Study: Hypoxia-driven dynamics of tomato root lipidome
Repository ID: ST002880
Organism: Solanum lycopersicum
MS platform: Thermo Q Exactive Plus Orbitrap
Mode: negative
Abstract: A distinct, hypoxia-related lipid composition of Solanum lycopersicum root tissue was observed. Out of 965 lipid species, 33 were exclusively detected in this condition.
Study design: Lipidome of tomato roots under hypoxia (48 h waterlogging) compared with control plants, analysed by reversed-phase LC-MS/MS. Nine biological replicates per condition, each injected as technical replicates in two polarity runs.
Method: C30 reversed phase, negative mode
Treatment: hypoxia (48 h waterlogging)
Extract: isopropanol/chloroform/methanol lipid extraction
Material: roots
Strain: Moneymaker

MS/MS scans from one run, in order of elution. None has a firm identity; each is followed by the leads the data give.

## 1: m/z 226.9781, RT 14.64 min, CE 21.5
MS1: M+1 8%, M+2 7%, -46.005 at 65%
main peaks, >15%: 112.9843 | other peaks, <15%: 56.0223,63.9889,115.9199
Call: Likely inorganic or metal-containing ion.

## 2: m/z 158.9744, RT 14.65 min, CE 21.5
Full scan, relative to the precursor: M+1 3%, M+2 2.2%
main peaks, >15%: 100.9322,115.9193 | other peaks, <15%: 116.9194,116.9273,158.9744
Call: Likely inorganic or metal-containing ion.

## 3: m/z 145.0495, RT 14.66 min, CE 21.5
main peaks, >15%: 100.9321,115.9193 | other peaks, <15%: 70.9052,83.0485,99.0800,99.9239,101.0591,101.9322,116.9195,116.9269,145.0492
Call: Likely inorganic or metal-containing ion. The spectrum may be mixed.

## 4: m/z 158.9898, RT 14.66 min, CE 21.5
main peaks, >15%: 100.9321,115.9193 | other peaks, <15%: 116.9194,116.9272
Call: Likely inorganic or metal-containing ion. The spectrum may be mixed.

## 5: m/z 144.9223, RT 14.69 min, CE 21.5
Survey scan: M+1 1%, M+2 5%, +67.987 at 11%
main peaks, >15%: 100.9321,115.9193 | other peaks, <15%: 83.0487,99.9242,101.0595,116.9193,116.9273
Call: Likely inorganic or metal-containing ion.

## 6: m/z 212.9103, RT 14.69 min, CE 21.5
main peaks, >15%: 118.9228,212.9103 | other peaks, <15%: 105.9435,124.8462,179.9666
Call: Likely inorganic or metal-containing ion.

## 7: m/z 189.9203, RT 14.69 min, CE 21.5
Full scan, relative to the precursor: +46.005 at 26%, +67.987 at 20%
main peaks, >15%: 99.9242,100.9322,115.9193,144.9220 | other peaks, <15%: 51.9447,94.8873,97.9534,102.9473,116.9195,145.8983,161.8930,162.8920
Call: Likely inorganic or metal-containing ion.

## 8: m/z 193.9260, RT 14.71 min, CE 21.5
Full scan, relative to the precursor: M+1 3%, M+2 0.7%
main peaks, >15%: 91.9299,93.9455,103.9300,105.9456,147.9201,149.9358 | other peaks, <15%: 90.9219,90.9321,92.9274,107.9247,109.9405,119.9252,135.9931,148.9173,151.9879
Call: Likely inorganic or metal-containing ion.

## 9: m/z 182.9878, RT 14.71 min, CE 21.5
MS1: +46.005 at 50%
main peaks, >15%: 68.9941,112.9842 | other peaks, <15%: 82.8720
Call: Likely inorganic or metal-containing ion. A better scan would help confirm this.

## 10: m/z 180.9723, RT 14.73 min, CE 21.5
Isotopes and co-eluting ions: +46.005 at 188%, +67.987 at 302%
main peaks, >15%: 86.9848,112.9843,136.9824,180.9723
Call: Likely inorganic or metal-containing ion.

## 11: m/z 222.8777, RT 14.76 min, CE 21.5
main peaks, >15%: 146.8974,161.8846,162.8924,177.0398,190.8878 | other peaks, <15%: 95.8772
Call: Likely inorganic or metal-containing ion.

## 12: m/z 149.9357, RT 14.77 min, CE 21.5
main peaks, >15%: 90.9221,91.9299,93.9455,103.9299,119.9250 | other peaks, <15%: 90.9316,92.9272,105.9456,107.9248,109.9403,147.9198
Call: Likely inorganic or metal-containing ion.

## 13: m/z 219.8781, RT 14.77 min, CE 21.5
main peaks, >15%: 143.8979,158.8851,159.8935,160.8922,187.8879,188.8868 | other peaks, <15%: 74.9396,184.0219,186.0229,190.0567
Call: Likely inorganic or metal-containing ion.

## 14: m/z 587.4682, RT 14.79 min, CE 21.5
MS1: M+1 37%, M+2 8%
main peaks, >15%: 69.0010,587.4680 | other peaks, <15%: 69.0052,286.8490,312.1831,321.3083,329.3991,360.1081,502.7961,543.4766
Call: Ion formula probably C37H63O5-. A better scan would help confirm this.

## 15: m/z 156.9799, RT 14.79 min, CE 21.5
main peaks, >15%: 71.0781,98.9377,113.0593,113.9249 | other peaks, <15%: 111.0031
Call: Likely inorganic or metal-containing ion.
